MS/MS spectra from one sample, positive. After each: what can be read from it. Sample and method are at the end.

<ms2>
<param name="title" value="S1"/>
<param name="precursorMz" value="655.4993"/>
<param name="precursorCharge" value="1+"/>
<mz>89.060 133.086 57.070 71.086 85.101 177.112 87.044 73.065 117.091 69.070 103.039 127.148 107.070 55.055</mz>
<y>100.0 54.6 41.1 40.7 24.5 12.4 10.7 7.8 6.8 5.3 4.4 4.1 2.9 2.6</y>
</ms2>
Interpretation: Tentatively CCCCCCCCCCCCCCOCCOCCOCCOCCOCCOCCOCCOCCOCCOCCO or a related isomer (C34H70O11, [M+H]+). tR 366 s.
Peaks: 57.070 = C4H9+; 69.070 = C5H9+; 71.086 = C5H11+; 73.065 = C4H9O+; 85.101 = C6H13+; 87.044 = C4H7O2+; 89.060 = C4H9O2+; 103.039 = C4H7O3+; 117.091 = C6H13O2+; 127.148 = C9H19+; 133.086 = C6H13O3+; 177.112 = C8H17O4+
Candidates for C34H70O11 [M+H]+, with the chance of each: 68% CCCCCCCCCCCCCCOCCOCCOCCOCCOCCOCCOCCOCCOCCOCCO; 32% something else

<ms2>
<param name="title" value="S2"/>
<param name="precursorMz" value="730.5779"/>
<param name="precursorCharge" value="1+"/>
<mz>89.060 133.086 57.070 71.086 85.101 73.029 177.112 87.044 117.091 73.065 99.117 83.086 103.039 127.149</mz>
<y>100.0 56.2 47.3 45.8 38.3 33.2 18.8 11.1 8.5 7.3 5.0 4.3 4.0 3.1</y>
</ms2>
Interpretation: Small ions: 133.086 C6H13O3+, 117.091 C6H13O2+, 89.060 C4H9O2+, 87.044 C4H7O2+, 85.101 C6H13+, 73.065 C4H9O+, 73.029 C3H5O2+, 71.086 C5H11+, 57.070 C4H9+. Commonly read as 133.086 (polyethylene glycol unit), 89.060 (polyethylene glycol unit), though other structures fit. Formula: undetermined. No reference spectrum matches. tR 370 s.

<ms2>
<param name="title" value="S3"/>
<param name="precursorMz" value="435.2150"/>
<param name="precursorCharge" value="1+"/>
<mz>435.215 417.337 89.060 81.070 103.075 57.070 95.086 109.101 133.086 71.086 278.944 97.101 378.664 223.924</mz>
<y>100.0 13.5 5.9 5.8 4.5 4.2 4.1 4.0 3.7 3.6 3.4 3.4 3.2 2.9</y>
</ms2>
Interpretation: Small ions: 133.086 C6H13O3+, 109.101 C8H13+, 103.075 C5H11O2+, 97.101 C7H13+, 95.086 C7H11+, 89.060 C4H9O2+, 81.070 C6H9+, 71.086 C5H11+, 57.070 C4H9+. Commonly read as 133.086 (polyethylene glycol unit), 89.060 (polyethylene glycol unit), though other structures fit. Formula: undetermined. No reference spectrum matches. tR 393 s.

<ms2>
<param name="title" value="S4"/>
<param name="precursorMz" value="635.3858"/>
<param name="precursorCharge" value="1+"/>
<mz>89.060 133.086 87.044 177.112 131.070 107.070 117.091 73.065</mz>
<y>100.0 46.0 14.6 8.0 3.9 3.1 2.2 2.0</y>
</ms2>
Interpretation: Likely HO-PEG14-OH, OCCOCCOCCOCCOCCOCCOCCOCCOCCOCCOCCOCCOCCOCCO (C28H58O15, [M+H]+). tR 353 s.
Peaks: 87.044 = C4H7O2+; 89.060 = C4H9O2+ (piece *CCOCCO); 133.086 = C6H13O3+ (piece *CCOCCOCCO); 177.112 = C8H17O4+ (piece *CCOCCOCCOCCO)
Candidates for C28H58O15 [M+H]+, with the chance of each: 83% HO-PEG14-OH, OCCOCCOCCOCCOCCOCCOCCOCCOCCOCCOCCOCCOCCOCCO; 17% something else

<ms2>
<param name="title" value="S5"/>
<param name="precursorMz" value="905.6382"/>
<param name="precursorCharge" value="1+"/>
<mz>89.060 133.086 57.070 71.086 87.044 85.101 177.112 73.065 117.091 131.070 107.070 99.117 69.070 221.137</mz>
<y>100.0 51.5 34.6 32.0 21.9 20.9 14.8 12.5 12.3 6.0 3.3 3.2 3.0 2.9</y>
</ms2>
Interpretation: Ion formula probably C45H93O17+. tR 351 s.
Peaks: 57.070 = C4H9+; 71.086 = C5H11+; 73.065 = C4H9O+; 85.101 = C6H13+; 87.044 = C4H7O2+; 89.060 = C4H9O2+; 117.091 = C6H13O2+; 131.070 = C6H11O3+; 133.086 = C6H13O3+; 177.112 = C8H17O4+
Candidates for C45H92O17 [M+H]+, with the chance of each: 30% CCCCCCCCCCCCCOCCOCCOCCOCCOCCOCCOCCOCCOCCOCCOCCOCCOCCOCCOCCOCCO; 70% something else

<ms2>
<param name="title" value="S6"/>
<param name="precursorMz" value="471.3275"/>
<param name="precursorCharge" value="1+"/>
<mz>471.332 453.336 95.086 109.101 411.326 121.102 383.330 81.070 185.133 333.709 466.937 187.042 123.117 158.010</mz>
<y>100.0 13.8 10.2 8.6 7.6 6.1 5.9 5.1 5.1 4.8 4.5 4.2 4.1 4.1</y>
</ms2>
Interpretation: Ion formula probably C24H48NaO7+. This ion alone may not settle the call. tR 386 s.

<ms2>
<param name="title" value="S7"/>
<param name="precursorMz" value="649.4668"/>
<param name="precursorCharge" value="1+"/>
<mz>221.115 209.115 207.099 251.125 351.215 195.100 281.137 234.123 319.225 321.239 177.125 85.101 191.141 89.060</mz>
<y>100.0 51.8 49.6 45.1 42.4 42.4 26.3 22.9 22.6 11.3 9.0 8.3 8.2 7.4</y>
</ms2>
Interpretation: Small ions: 89.060 C4H9O2+, 85.101 C6H13+. Formula: undetermined. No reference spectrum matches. tR 387 s.

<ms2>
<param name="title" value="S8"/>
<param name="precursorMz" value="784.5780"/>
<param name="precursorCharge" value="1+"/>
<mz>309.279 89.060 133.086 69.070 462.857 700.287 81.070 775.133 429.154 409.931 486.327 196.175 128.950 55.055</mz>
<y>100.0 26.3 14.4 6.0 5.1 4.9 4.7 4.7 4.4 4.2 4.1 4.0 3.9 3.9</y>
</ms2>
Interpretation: Likely formula C40H78O13 ([M+NH4]+, ion C40H82NO13+). This scan alone may not settle the call. tR 401 s.
Peaks: 69.070 = C5H9+; 81.070 = C6H9+; 89.060 = C4H9O2+; 133.086 = C6H13O3+; 309.279 = C20H37O2+; 486.327 = C22H48NO10+
Candidates for C40H78O13 [M+NH4]+, with the chance of each: 16% CCCCCCCCC=CCCCCCCCC(=O)OCCOCCOCCOCCOCCOCCOCCOCCOCCOCCOCCO (in silico); 84% something else

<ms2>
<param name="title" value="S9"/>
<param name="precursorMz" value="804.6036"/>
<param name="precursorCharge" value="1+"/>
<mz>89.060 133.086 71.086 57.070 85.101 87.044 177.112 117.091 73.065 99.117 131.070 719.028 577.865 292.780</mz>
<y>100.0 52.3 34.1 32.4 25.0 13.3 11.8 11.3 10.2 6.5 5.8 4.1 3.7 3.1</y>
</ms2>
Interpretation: Tentatively CCCCCCCCCCCCCCOCCOCCOCCOCCOCCOCCOCCOCCOCCOCCOCCOCCOCCO or a related isomer (C40H82O14, [M+NH4]+). tR 367 s.
Peaks: 57.070 = C4H9+; 71.086 = C5H11+; 73.065 = C4H9O+; 85.101 = C6H13+; 87.044 = C4H7O2+; 89.060 = C4H9O2+; 99.117 = C7H15+; 117.091 = C6H13O2+; 131.070 = C6H11O3+; 133.086 = C6H13O3+; 177.112 = C8H17O4+
Candidates for C40H82O14 [M+NH4]+, with the chance of each: 51% CCCCCCCCCCCCCCOCCOCCOCCOCCOCCOCCOCCOCCOCCOCCOCCOCCOCCO; 49% something else

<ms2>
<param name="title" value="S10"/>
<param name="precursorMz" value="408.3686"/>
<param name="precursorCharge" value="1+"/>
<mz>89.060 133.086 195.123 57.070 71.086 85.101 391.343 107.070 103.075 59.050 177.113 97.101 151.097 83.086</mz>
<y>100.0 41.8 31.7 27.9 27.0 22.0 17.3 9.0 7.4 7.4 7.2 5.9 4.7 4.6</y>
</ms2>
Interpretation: Tentatively 2-[2-[2-(2-tetradecoxyethoxy)ethoxy]ethoxy]ethanol, CCCCCCCCCCCCCCOCCOCCOCCOCCO or a related isomer (C22H46O5, [M+NH4]+). tR 389 s.
Peaks: 57.070 = C4H9+; 59.050 = C3H7O+; 71.086 = C5H11+; 83.086 = C6H11+; 85.101 = C6H13+; 97.101 = C7H13+; 103.075 = C5H11O2+; 107.070 = C4H11O3+; 151.097 = C6H15O4+; 195.123 = C8H19O5+; 391.343 = C22H47O5+ (loss of NH3)
Candidates for C22H46O5 [M+NH4]+, with the chance of each: 68% 2-[2-[2-(2-tetradecoxyethoxy)ethoxy]ethoxy]ethanol, CCCCCCCCCCCCCCOCCOCCOCCOCCO; 32% something else

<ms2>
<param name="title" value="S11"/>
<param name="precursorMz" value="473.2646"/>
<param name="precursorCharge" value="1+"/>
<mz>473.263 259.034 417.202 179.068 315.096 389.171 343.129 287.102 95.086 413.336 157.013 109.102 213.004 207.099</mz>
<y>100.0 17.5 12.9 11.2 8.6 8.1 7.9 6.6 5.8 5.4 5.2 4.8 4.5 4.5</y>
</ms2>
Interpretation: Likely formula C22H43O7P ([M+Na]+, ion C22H43NaO7P+). tR 384 s.
Peaks: 95.086 = C7H11+; 109.102 = C8H13+; 179.068 = C8H12NaO3+; 207.099 = C10H16NaO3+; 259.034 = C8H13NaO6P+; 287.102 = C11H21NaO5P+ (loss of C11H22O2); 315.096 = C12H21NaO6P+ (loss of C10H22O); 343.129 = C14H25NaO6P+ (loss of C8H18O); 389.171 = C16H31NaO7P+ (loss of C6H12); 417.202 = C18H35NaO7P+ (loss of C4H8); 473.263 = C22H43NaO7P+ precursor

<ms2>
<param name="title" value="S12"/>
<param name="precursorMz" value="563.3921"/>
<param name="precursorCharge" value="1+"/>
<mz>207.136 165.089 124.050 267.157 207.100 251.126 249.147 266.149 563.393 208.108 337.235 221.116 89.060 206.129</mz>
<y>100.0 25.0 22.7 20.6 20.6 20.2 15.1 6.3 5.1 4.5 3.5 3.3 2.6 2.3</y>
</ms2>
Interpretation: Formula: undetermined. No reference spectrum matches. tR 399 s.

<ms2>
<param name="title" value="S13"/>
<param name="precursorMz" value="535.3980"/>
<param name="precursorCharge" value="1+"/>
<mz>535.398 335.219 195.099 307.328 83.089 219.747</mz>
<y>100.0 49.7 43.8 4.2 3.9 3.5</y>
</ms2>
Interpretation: Ion formula probably C30H56NaO6+. This scan alone may not settle the call. tR 407 s.
Peaks: 195.099 = C9H16NaO3+; 335.219 = C18H32NaO4+; 535.398 = C30H56NaO6+ precursor

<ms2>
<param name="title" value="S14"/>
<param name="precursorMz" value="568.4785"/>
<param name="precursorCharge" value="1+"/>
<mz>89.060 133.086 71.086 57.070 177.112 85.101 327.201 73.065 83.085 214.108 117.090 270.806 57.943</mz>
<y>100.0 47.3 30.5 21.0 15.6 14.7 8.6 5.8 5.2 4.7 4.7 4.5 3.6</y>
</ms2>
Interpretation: Tentatively CCCCCCCCCCCCCCCCOCCOCCOCCOCCOCCOCCOCCO or a related isomer (C30H62O8, [M+NH4]+). tR 417 s.
Peaks: 57.070 = C4H9+; 71.086 = C5H11+; 73.065 = C4H9O+; 83.085 = C6H11+; 85.101 = C6H13+; 117.090 = C6H13O2+; 214.108 = C10H16NO4+; 327.201 = C14H31O8+
Candidates for C30H62O8 [M+NH4]+, with the chance of each: 66% CCCCCCCCCCCCCCCCOCCOCCOCCOCCOCCOCCOCCO; 34% something else

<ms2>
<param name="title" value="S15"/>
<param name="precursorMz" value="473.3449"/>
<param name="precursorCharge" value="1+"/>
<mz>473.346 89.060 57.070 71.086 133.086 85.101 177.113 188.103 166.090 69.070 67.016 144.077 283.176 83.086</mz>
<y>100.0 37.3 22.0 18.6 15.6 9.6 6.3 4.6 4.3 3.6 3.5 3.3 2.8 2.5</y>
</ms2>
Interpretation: Ion formula probably C24H50NaO7+. tR 354 s.
Peaks: 57.070 = C4H9+; 67.016 = C2H4NaO+; 69.070 = C5H9+; 71.086 = C5H11+; 83.086 = C6H11+; 85.101 = C6H13+; 283.176 = C12H27O7+ (loss of C12H23Na); 473.346 = C24H50NaO7+ precursor
Candidates for C24H50O7 [M+Na]+, with the chance of each: 20% CCCCCCCCCCOCCOCCOCCOCCOCCOCCOCC; 19% Hexaethylene glycol monododecyl ether, CCCCCCCCCCCCOCCOCCOCCOCCOCCOCCO; 61% something else

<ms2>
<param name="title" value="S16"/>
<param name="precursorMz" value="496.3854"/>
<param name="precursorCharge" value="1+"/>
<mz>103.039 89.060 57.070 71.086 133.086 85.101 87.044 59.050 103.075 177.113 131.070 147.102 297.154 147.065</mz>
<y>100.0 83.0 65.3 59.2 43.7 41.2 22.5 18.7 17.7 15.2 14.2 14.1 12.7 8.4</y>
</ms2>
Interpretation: Tentatively CCCCCCCCCCCCCOCCOCCOCCOCCOCCOCC(=O)O or a related isomer (C25H50O8, [M+NH4]+). tR 353 s.
Peaks: 57.070 = C4H9+; 59.050 = C3H7O+; 71.086 = C5H11+; 85.101 = C6H13+; 87.044 = C4H7O2+; 89.060 = C4H9O2+; 103.039 = C4H7O3+; 103.075 = C5H11O2+; 131.070 = C6H11O3+; 133.086 = C6H13O3+; 147.065 = C6H11O4+; 147.102 = C7H15O3+; 177.113 = C8H17O4+; 297.154 = C12H25O8+ (loss of C13H29N)
Candidates for C25H50O8 [M+NH4]+, with the chance of each: 60% CCCCCCCCCCCCCOCCOCCOCCOCCOCCOCC(=O)O; 40% something else

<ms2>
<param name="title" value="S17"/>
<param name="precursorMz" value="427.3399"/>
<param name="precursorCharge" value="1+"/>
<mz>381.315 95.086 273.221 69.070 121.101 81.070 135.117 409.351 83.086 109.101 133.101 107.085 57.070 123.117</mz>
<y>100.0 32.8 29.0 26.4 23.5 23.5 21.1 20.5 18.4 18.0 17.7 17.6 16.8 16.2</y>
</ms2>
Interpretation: Small ions: 135.117 C10H15+, 133.101 C10H13+, 123.117 C9H15+, 121.101 C9H13+, 109.101 C8H13+, 107.085 C8H11+, 95.086 C7H11+, 83.086 C6H11+, 81.070 C6H9+, 69.070 C5H9+, 57.070 C4H9+. Formula: undetermined. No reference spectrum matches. tR 380 s.

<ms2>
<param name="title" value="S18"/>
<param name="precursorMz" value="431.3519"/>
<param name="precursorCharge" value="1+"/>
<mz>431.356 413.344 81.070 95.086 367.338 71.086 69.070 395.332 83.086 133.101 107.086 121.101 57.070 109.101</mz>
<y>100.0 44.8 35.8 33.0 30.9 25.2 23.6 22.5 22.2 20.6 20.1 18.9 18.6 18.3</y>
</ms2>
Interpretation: Precursor loses 2 H2O to 395.332. Small ions: 133.101 C10H13+, 121.101 C9H13+, 109.101 C8H13+, 107.086 C8H11+, 95.086 C7H11+, 83.086 C6H11+, 81.070 C6H9+, 71.086 C5H11+, 69.070 C5H9+, 57.070 C4H9+. Formula: undetermined. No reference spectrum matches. tR 371 s.

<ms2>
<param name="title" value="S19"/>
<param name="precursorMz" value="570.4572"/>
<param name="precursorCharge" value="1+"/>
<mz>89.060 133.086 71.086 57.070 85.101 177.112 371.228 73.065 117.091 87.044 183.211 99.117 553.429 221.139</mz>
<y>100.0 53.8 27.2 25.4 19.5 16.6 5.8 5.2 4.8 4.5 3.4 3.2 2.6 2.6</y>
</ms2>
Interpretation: Tentatively CCCCCCCCCCCCCOCCOCCOCCOCCOCCOCCOCCOCCO or a related isomer (C29H60O9, [M+NH4]+). tR 362 s.
Peaks: 57.070 = C4H9+; 71.086 = C5H11+; 73.065 = C4H9O+; 85.101 = C6H13+; 87.044 = C4H7O2+; 89.060 = C4H9O2+; 117.091 = C6H13O2+; 133.086 = C6H13O3+; 177.112 = C8H17O4+; 371.228 = C16H35O9+ (loss of C13H29N)
Candidates for C29H60O9 [M+NH4]+, with the chance of each: 41% CCCCCCCCCCCCCOCCOCCOCCOCCOCCOCCOCCOCCO; 10% CC(C)CCCCCCCCCCOCCOCCOCCOCCOCCOCCOCCOCCO; 49% something else

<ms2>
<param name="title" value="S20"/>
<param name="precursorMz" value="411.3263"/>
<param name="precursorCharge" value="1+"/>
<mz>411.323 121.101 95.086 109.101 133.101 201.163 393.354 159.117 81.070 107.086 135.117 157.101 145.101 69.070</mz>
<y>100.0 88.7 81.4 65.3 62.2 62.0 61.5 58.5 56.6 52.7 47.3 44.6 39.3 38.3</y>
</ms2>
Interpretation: Tentative formulas, best first: C28H43O2+ 0.90. Assuming C28H43O2+: main product ions: 201.163 C15H21+, 159.117 C12H15+, 157.101 C12H13+, 145.101 C11H13+, 135.117 C10H15+, 133.101 C10H13+, 121.101 C9H13+, 109.101 C8H13+, 107.086 C8H11+, 95.086 C7H11+, 81.070 C6H9+, 69.070 C5H9+. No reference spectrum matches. tR 400 s.

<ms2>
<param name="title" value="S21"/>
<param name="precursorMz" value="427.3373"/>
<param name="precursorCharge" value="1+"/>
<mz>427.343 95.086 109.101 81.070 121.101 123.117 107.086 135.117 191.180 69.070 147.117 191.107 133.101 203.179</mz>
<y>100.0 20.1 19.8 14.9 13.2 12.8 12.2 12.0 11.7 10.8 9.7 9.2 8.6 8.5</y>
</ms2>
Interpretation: Small ions: 147.117 C11H15+, 135.117 C10H15+, 133.101 C10H13+, 123.117 C9H15+, 121.101 C9H13+, 109.101 C8H13+, 107.086 C8H11+, 95.086 C7H11+, 81.070 C6H9+, 69.070 C5H9+. Tentative formulas, best first: C32H43+ 0.17. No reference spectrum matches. tR 406 s.

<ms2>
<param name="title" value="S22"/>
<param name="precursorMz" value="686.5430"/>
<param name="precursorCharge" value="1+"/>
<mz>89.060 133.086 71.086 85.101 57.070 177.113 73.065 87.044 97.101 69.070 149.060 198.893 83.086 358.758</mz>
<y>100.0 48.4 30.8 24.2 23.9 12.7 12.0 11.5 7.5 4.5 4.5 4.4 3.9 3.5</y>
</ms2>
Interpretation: Tentatively CCCCCCCCCCCCCCCOCCOCCOCCOCCOCCOCCOCCOCCOCCOCCO or a related isomer (C35H72O11, [M+NH4]+). tR 398 s.
Peaks: 57.070 = C4H9+; 69.070 = C5H9+; 71.086 = C5H11+; 73.065 = C4H9O+; 85.101 = C6H13+; 87.044 = C4H7O2+; 89.060 = C4H9O2+; 97.101 = C7H13+; 133.086 = C6H13O3+; 149.060 = C9H9O2+; 177.113 = C8H17O4+
Candidates for C35H72O11 [M+NH4]+, with the chance of each: 40% CCCCCCCCCCCCCCCOCCOCCOCCOCCOCCOCCOCCOCCOCCOCCO; 60% something else

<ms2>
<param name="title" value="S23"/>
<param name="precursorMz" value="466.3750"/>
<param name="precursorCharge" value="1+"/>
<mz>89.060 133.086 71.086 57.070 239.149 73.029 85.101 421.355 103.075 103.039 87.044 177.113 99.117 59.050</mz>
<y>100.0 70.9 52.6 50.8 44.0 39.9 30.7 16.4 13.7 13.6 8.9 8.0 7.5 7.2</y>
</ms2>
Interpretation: Likely formula C24H48O7 ([M+NH4]+, ion C24H52NO7+). tR 384 s.
Peaks: 57.070 = C4H9+; 59.050 = C3H7O+; 71.086 = C5H11+; 73.029 = C3H5O2+; 85.101 = C6H13+; 87.044 = C4H7O2+; 99.117 = C7H15+; 103.039 = C4H7O3+; 103.075 = C5H11O2+; 239.149 = C10H23O6+; 421.355 = C23H49O6+ (loss of CH3NO)
Candidates for C24H48O7 [M+NH4]+, with the chance of each: 7% CCCCCCCCCCCCCC(=O)OCCOCCOCCOCCOCCO; 7% CCCCCCCCCCCCCOCCOCCOCCOCCOCCOC=O (in silico); 4% CCCCCCCCCCCCOCCOCCOCCOCCOCCOC(C)=O; 82% something else

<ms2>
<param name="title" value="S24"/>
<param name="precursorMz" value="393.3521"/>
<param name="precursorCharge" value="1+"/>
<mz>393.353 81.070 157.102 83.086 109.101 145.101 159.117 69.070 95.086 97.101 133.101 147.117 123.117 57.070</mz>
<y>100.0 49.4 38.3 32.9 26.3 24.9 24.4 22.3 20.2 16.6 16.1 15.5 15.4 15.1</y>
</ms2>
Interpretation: Ion formula probably C29H45+. tR 424 s.
Peaks: 57.070 = C4H9+; 69.070 = C5H9+; 81.070 = C6H9+; 83.086 = C6H11+; 95.086 = C7H11+; 97.101 = C7H13+; 109.101 = C8H13+; 123.117 = C9H15+; 133.101 = C10H13+; 145.101 = C11H13+; 147.117 = C11H15+; 157.102 = C12H13+; 159.117 = C12H15+; 393.353 = C29H45+ precursor
Candidates, with the chance of each: 8% 7alpha-Hydroxystigmasterol, CCC(C=CC(C)C1CCC2C3C(O)C=C4CC(O)CCC4(C)C3CCC12C)C(C)C as [M+H-2H2O]+; 5% CCC(C=CC(C)C1CCC2C3C=CC4=CC=CCC4(C)C3CCC12C)C(C)C as [M+H]+; 5% CCC(C=CC(C)C1CCC2C3CC=C4CC(O)CC(O)C4(C)C3CCC12C)C(C)C as [M+H-2H2O]+; 82% something else

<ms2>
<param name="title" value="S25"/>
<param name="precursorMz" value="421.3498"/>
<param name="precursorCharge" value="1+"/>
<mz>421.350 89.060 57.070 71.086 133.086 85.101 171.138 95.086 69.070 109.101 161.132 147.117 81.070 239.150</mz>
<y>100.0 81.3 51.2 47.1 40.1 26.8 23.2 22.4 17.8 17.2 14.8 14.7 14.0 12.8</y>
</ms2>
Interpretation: Small ions: 171.138 C10H19O2+, 161.132 C12H17+, 147.117 C11H15+, 133.086 C6H13O3+, 109.101 C8H13+, 95.086 C7H11+, 89.060 C4H9O2+, 85.101 C6H13+, 81.070 C6H9+, 71.086 C5H11+, 69.070 C5H9+, 57.070 C4H9+. Commonly read as 133.086 (polyethylene glycol unit), 89.060 (polyethylene glycol unit), though other structures fit. Formula: undetermined. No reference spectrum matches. tR 387 s.

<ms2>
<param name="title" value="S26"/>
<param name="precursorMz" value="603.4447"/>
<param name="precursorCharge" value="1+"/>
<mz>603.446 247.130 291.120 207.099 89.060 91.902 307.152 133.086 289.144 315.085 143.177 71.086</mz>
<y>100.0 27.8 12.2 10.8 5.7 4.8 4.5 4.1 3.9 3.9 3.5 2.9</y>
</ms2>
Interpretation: Likely formula C31H64O9 ([M+Na]+, ion C31H64NaO9+). This ion alone may not settle the call. tR 401 s.
Peaks: 71.086 = C5H11+; 603.446 = C31H64NaO9+ precursor

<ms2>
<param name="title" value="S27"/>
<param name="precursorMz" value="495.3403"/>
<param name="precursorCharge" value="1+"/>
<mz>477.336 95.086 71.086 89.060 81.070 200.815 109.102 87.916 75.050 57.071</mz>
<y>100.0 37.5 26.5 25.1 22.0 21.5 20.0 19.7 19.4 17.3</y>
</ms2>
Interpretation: Small ions: 109.102 C8H13+, 95.086 C7H11+, 89.060 C4H9O2+, 81.070 C6H9+, 71.086 C5H11+, 57.071 C4H9+. Commonly read as 89.060 (polyethylene glycol unit), though other structures fit. Formula: undetermined. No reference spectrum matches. tR 411 s.

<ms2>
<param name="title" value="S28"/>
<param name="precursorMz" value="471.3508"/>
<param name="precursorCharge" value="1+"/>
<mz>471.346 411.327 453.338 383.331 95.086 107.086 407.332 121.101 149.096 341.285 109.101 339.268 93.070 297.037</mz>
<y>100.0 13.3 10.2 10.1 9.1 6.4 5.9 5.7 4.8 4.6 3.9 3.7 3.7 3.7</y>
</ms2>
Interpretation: Small ions: 149.096 C10H13O+, 121.101 C9H13+, 109.101 C8H13+, 107.086 C8H11+, 95.086 C7H11+, 93.070 C7H9+. Formula: undetermined. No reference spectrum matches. tR 391 s.

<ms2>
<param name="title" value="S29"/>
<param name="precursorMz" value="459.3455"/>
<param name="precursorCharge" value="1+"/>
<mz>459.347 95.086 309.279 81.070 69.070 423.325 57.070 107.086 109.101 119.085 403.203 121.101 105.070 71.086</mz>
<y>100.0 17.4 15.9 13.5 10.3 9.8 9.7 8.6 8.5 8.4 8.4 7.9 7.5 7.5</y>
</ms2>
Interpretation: Ion formula probably C29H47O4+. This scan alone may not settle the call. tR 408 s.
Peaks: 57.070 = C4H9+; 69.070 = C5H9+; 71.086 = C5H11+; 81.070 = C6H9+; 95.086 = C7H11+; 105.070 = C8H9+; 107.086 = C8H11+; 109.101 = C8H13+; 119.085 = C9H11+; 121.101 = C9H13+; 309.279 = C20H37O2+ (loss of C9H10O2); 423.325 = C29H43O2+ (loss of 2 H2O); 459.347 = C29H47O4+ precursor

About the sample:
Sample origin: Homo sapiens
Mass spectrometer: Q Exactive
Sample: treatment: bacteriophage therapy with antibiotics; extract: ethanol-water (1:1); clinical group: Staphylococcus aureus device infection; time: day 9; material: skin swab; method: C18 reverse phase, positive ESI, Q Exactive
Study: Bacteriophage
